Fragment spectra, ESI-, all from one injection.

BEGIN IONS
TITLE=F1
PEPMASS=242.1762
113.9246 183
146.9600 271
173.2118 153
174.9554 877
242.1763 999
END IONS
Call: Likely inorganic or metal-containing ion. This scan alone may not settle the call. Estimated probability 0.78. RT = 2.2 min Collision energy 25.

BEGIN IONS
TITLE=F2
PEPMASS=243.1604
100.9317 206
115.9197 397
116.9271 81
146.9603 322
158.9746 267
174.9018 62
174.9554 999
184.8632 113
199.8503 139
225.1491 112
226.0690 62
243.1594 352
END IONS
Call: Best ion formula, uncertain: C13H23O4-. Some main peaks are unassigned, so the spectrum may be mixed. The spectrum may be mixed. RT = 2.2 min Collision energy 25.

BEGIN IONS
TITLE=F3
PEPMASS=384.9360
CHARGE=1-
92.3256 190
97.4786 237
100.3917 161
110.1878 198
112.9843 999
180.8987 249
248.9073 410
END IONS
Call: Likely inorganic or metal-containing ion. This scan alone may not settle the call. Estimated probability 0.78. RT = 2.2 min Collision energy 25.

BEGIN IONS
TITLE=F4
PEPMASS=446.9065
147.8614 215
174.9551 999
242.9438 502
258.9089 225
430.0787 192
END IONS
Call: Likely inorganic or metal-containing ion. Estimated probability 0.65. RT = 2.2 min Collision energy 25.

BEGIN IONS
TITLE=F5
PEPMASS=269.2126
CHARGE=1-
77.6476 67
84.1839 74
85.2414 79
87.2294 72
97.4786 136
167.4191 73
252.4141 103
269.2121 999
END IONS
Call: The ion is C16H29O3-. This scan alone may not settle the call. RT = 2.2 min Collision energy 25.

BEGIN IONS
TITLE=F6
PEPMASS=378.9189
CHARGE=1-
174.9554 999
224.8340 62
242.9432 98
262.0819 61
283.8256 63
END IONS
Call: Likely inorganic or metal-containing ion. Estimated probability 0.65. RT = 2.2 min Collision energy 25.

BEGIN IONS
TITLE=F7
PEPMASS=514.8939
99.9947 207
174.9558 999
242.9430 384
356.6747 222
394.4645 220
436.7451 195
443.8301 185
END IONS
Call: Likely inorganic or metal-containing ion. Estimated probability 0.65. RT = 2.2 min Collision energy 25.

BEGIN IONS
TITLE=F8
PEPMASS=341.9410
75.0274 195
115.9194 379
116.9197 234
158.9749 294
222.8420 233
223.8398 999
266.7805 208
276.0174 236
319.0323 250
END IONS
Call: Likely inorganic or metal-containing ion. Estimated probability 0.80. RT = 2.2 min Collision energy 25.

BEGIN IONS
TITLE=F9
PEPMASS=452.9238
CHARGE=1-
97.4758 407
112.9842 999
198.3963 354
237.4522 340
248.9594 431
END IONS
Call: Likely salt cluster ion: C7H3O10F6Na4-. Estimated probability 0.91. RT = 2.2 min Collision energy 25.

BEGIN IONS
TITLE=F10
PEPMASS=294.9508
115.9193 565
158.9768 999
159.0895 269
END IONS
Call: Likely inorganic or metal-containing ion. This scan alone may not settle the call. Estimated probability 0.78. RT = 2.3 min Collision energy 25.

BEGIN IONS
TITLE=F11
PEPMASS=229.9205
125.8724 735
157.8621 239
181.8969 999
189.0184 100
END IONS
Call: Likely inorganic or metal-containing ion. Estimated probability 0.80. The spectrum may be mixed. RT = 2.3 min Collision energy 25.

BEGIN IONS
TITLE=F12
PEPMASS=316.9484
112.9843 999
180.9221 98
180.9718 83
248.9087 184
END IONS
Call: Likely inorganic or metal-containing ion. Estimated probability 0.80. RT = 2.3 min Collision energy 25.

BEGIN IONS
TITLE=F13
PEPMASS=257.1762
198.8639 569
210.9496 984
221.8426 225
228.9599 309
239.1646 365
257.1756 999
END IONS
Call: Best ion formula, uncertain: C14H25O4-. The spectrum may be mixed. RT = 2.3 min Collision energy 25.

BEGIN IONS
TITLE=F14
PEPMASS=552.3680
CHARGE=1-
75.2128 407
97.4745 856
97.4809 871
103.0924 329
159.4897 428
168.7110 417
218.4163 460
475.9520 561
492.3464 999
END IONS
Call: Best ion formula, uncertain: C27H55NO8P-. This scan alone may not settle the call. Some main peaks are unassigned, so the spectrum may be mixed. RT = 2.3 min Collision energy 25.

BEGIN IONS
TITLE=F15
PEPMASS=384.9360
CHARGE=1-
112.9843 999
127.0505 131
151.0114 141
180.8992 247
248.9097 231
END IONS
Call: Likely inorganic or metal-containing ion. Estimated probability 0.65. RT = 2.3 min Collision energy 25.

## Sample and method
Species: Homo sapiens
Acquired on: Thermo Q Exactive Orbitrap
Preparation in this study: Cell pellets extracted with methanol-chloroform, organic phase dried and reconstituted in 50% isopropanol/acetonitrile; reversed-phase C18 UPLC (CSH), Q Exactive Orbitrap, DDA, positive and negative modes.
Method: negative ion mode
Material: renal cancer cells
Genotype: STBD1 knockdown (shSTBD1)
Medium: DMEM with 10% fetal bovine serum
Strain: RCC4
Extract: methanol-chloroform lipid extraction
Dataset: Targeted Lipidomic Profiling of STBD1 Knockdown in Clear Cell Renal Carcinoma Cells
